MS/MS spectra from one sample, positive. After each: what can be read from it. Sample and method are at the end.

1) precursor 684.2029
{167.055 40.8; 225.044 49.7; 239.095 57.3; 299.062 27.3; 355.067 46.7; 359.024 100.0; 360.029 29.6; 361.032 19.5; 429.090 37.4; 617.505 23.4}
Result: Reads as siloxane background ion. It comes off at 618 s.

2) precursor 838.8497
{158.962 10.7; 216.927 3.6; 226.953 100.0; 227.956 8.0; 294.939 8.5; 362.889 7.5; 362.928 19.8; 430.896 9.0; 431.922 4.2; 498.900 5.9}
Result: Reads as salt cluster ion (C12H8O20F6Na11+). It comes off at 636 s.

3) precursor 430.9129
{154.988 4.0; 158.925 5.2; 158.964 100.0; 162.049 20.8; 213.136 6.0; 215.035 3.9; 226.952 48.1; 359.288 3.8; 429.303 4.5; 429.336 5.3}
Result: Reads as inorganic or metal-containing ion. A better scan would help confirm this. It comes off at 661 s.

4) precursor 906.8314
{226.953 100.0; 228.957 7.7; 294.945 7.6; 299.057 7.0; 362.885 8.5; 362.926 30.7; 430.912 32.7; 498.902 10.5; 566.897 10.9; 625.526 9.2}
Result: Reads as salt cluster ion (C13H13O26Na14+). A better scan would help confirm this. It comes off at 634 s.

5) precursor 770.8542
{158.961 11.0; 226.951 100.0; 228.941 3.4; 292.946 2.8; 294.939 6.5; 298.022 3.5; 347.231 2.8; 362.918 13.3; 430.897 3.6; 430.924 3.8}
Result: Reads as salt cluster ion (C11H7O18F6Na10+). It comes off at 640 s.

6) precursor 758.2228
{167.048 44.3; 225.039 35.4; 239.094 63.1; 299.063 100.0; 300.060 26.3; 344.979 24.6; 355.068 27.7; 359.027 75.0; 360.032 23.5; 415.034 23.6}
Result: Reads as siloxane background ion. It comes off at 665 s.

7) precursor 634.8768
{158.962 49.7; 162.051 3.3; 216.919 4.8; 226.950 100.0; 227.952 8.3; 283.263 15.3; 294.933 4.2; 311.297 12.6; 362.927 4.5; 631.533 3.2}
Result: Reads as inorganic or metal-containing ion. It comes off at 640 s.

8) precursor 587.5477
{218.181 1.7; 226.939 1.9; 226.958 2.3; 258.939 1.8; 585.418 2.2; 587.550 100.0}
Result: Reads as inorganic or metal-containing ion. A better scan would help confirm this. It comes off at 635 s.

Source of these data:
Source given for the study: animalia
Mass spectrometer: maXis
Preparation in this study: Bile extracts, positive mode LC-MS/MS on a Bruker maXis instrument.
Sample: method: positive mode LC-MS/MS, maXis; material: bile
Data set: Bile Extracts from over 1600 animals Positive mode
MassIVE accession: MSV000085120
